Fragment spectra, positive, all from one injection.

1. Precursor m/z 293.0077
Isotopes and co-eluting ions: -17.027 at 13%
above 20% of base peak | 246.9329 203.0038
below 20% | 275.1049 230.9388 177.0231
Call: Likely inorganic or metal-containing ion. A better scan would help confirm this. (p = 0.78). Elutes at 979 s. Energy setting: 35.

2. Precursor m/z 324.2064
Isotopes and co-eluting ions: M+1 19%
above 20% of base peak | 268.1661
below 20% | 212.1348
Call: Tentative composition C20H26N3O+. A better scan would help confirm this. Much of the strong signal is not assigned to this ion. Elutes at 1112 s. Energy setting: 35.

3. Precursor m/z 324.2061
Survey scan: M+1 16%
above 20% of base peak | 268.1577 [C17H20N2O+•]
below 20% | 212.1025
Call: Tentative composition C20H26N3O+. A better scan would help confirm this. (p = 0.88). Elutes at 1109 s. Energy setting: 35.

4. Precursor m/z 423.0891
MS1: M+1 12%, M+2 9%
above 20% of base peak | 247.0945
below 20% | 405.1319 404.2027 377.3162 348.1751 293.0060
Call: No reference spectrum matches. Tentative formulas, best first: C12H24O14P+ (50% of fragment height); C17H20NaO11+ (50% of fragment height). Assuming C12H24O14P+: peaks explained: 293.0060 C9H10O9P+, 247.0945 C7H20O7P+. Elutes at 841 s. Energy setting: 35.

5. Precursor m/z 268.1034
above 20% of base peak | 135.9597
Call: Tentative composition C10H14N5O4+. A better scan would help confirm this. Much of the strong signal is not assigned to this ion. Elutes at 1465 s. Energy setting: 35.

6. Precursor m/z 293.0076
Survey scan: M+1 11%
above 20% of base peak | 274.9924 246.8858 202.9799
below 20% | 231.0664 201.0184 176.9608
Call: Likely inorganic or metal-containing ion. (p = 0.65). Elutes at 1000 s. Energy setting: 35.

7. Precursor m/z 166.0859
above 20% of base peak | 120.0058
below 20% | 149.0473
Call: Tentative composition C9H12NO2+. A better scan would help confirm this. Much of the strong signal is not assigned to this ion. The spectrum may be mixed. Elutes at 1708 s. Energy setting: 35.

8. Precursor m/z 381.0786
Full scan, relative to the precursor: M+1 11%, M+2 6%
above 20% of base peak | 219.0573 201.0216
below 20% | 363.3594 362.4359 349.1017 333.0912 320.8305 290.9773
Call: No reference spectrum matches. Tentative formulas, best first: C24H14ClN2O+ (58% of fragment height). If right, neutral C24H13ClN2O, [M+H]+. Elutes at 812 s. Energy setting: 35.

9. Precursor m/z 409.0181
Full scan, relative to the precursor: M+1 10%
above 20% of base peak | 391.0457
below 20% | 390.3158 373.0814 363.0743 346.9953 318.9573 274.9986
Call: Likely inorganic or metal-containing ion. A better scan would help confirm this. (p = 0.78). Elutes at 905 s. Energy setting: 35.

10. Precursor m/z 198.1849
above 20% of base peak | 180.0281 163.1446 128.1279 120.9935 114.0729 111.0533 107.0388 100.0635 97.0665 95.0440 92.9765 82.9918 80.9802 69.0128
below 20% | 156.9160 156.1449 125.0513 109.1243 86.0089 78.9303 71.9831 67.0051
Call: Tentative composition C12H24NO+. Much of the strong signal is not assigned to this ion. The spectrum may be mixed. Elutes at 1593 s. Energy setting: 35.

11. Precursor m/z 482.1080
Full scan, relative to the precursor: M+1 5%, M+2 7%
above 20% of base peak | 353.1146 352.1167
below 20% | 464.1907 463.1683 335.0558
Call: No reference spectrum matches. Tentative formulas, best first: C16H24N3O12S+ (81% of fragment height). Elutes at 1449 s. Energy setting: 35.

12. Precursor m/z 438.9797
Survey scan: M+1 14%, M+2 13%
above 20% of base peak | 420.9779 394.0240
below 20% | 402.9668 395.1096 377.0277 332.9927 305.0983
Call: Likely inorganic or metal-containing ion. A better scan would help confirm this. (p = 0.78). Elutes at 909 s. Energy setting: 35.

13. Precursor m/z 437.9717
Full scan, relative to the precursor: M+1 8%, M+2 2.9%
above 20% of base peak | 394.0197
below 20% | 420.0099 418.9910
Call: Likely inorganic or metal-containing ion. A better scan would help confirm this. (p = 0.78). Elutes at 910 s. Energy setting: 35.

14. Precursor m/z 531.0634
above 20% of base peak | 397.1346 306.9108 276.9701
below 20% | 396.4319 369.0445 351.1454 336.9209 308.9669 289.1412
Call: Likely inorganic or metal-containing ion. A better scan would help confirm this. (p = 0.78). Elutes at 960 s. Energy setting: 35.

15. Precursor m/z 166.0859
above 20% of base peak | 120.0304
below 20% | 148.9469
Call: Tentative composition C9H12NO2+. A better scan would help confirm this. Much of the strong signal is not assigned to this ion. The spectrum may be mixed. Elutes at 1729 s. Energy setting: 35.

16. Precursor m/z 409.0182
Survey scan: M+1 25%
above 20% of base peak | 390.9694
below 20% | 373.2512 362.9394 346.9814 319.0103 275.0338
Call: Likely inorganic or metal-containing ion. (p = 0.80). Elutes at 931 s. Energy setting: 35.

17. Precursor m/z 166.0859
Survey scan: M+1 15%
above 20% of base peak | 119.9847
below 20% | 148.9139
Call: Tentative composition C9H12NO2+. A better scan would help confirm this. Much of the strong signal is not assigned to this ion. Elutes at 1707 s. Energy setting: 35.

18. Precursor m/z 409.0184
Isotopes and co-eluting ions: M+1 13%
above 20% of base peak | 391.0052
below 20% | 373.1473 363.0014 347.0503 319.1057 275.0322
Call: Likely inorganic or metal-containing ion. A better scan would help confirm this. (p = 0.78). Elutes at 884 s. Energy setting: 35.

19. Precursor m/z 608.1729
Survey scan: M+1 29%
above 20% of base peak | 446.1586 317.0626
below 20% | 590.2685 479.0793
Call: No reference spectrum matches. Tentative formulas, best first: C26H30N3O14+ (83% of fragment height). Elutes at 1527 s. Energy setting: 35.

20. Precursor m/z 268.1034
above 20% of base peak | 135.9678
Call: Tentative composition C10H14N5O4+. A better scan would help confirm this. Much of the strong signal is not assigned to this ion. Elutes at 1467 s. Energy setting: 35.

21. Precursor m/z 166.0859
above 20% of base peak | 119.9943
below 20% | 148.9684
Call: Tentative composition C9H12NO2+. A better scan would help confirm this. Much of the strong signal is not assigned to this ion. Elutes at 1705 s. Energy setting: 35.

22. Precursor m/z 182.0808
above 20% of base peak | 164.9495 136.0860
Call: Tentative composition C9H12NO3+. A better scan would help confirm this. Much of the strong signal is not assigned to this ion. The spectrum may be mixed. Elutes at 1079 s. Energy setting: 35.

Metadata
Listed for the study as a whole: Petroselinum crispum, blank sample
Mass spectrometer: LTQ-FT (Thermo Fisher Scientific)
Sample: organism: Petroselinum crispum; cultivar: Paramount; treatment: cultivation shelf grown; tissue: root
Project: LC-MS analysis of parsley
Accession: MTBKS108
